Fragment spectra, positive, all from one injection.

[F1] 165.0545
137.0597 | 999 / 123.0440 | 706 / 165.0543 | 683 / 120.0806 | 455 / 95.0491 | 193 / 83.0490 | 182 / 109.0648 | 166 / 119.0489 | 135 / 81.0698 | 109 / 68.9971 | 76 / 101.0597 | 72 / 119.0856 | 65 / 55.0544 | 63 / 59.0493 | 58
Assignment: Losses from the precursor: CO to 137.0597, C2H2O to 123.0440, CH2O2 to 119.0489. Low-mass fragments fit 137.0597 C8H9O2+, 123.0440 C7H7O2+, 109.0648 C7H9O+, 101.0597 C5H9O2+, 95.0491 C6H7O+, 83.0490 C5H7O+, 59.0493 C3H7O+, 55.0544 C4H7+. Retention time: 1.5 min.

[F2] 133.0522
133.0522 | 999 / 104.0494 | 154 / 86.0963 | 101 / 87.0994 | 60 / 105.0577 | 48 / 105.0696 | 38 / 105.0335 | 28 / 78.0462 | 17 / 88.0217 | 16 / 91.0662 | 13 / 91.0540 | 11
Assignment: Losses from the precursor: CO to 105.0577. Low-mass fragments fit 104.0494 C7H6N+, 91.0540 C7H7+. Retention time: 2.8 min.

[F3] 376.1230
165.0545 | 999 C9H9O3+ / 183.0650 | 742 C9H11O4+ loss of C6H11NO6 / 137.0600 | 416 C8H9O2+ / 196.0606 | 342 C9H10NO4+ loss of C6H12O6 / 70.0651 | 332 C4H8N+ / 84.0807 | 304 C5H10N+ / 179.0339 | 304 C9H7O4+ loss of C6H15NO6 / 86.0964 | 301 C5H12N+ / 84.0442 | 296 C4H6NO+ / 376.1196 | 287 precursor / 178.0494 | 260 C9H8NO3+ loss of C6H14O7 / 150.0547 | 256 C8H8NO2+ / 123.0439 | 236 C7H7O2+ / 151.0386 | 223 C8H7O3+
Assignment: The ion is C15H22NO10+. This scan alone may not settle the call. Retention time: 3.0 min.

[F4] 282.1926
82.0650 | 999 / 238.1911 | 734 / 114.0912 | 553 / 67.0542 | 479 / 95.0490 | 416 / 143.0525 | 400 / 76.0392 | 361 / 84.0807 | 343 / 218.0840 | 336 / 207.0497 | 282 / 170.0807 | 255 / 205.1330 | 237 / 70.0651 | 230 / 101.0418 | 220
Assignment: Low-mass fragments fit 84.0807 C5H10N+, 82.0650 C5H8N+, 76.0392 C2H6NO2+, 70.0651 C4H8N+, 67.0542 C5H7+. Commonly read as 84.0807 (lysine or pipecolate immonium), 70.0651 (proline immonium), though other structures fit. Retention time: 3.3 min.

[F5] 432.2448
72.0807 | 999 C4H10N+ / 173.1283 | 803 C8H17N2O2+ / 86.0963 | 741 C5H12N+ / 201.1233 | 615 C9H17N2O3+ / 232.1288 | 404 C9H18N3O4+ / 133.0607 | 388 C4H9N2O3+ / 87.0553 | 169 C3H7N2O+ / 70.0650 | 154 C4H8N+ / 300.1912 | 153 C14H26N3O4+ loss of C4H8N2O3 / 60.0445 | 149 C2H6NO+ / 84.0806 | 139 C5H10N+ / 215.1023 | 88 C9H15N2O4+ / 128.1068 | 83 C7H14NO+ / 55.0543 | 74 C4H7+
Assignment: C18H34N5O7+; most likely C18H33N5O7 as [M+H]+. No structure assigned. This scan alone may not settle the call. Retention time: 3.3 min.
Ranked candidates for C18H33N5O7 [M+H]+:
CC(C)CC(NC(=O)C(NC(=O)C(N)CC(N)=O)C(C)C)C(=O)NC(CO)C(=O)O (in silico) 0.10
none of these 0.90

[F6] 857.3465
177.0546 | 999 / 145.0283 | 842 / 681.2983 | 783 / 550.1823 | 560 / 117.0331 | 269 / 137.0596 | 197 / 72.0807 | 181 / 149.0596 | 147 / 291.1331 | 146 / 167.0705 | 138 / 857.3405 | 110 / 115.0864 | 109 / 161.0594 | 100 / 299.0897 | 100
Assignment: Low-mass fragments fit 167.0705 C9H11O3+, 115.0864 C5H11N2O+, 72.0807 C4H10N+. Retention time: 5.6 min.

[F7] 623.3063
623.3060 | 999 precursor / 605.2961 | 855 C33H41N4O7+ loss of H2O / 468.2121 | 805 C25H30N3O6+ loss of C8H13NO2 / 299.1384 | 634 C17H19N2O3+ / 301.1541 | 599 C17H21N2O3+ / 498.2237 | 533 C26H32N3O7+ loss of C7H11NO / 499.2260 | 476 / 587.2802 | 347 / 229.1328 | 225 C14H17N2O+ / 138.0913 | 215 C8H12NO+ / 305.1485 | 210 C16H21N2O4+ / 227.1180 | 159 C14H15N2O+ / 466.1960 | 153 C25H28N3O6+ loss of C8H15NO2 / 191.1168 | 136 C11H15N2O+
Assignment: C33H43N4O8+; most likely C33H42N4O8 as [M+H]+. No structure assigned. Retention time: 5.8 min.

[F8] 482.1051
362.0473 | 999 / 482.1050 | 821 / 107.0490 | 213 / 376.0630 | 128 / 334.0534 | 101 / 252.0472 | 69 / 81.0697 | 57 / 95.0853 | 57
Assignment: Low-mass fragments fit 107.0490 C7H7O+, 95.0853 C7H11+, 81.0697 C6H9+. Formula candidates: C28H20NO5S+ (87% of fragment height); C22H21NNaO10+ (87% of fragment height). Retention time: 7.0 min.

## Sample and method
Source: Mus musculus
MS platform: Q Exactive
Sample: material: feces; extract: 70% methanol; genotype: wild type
Dataset: BAAT knockout mouse metabolome
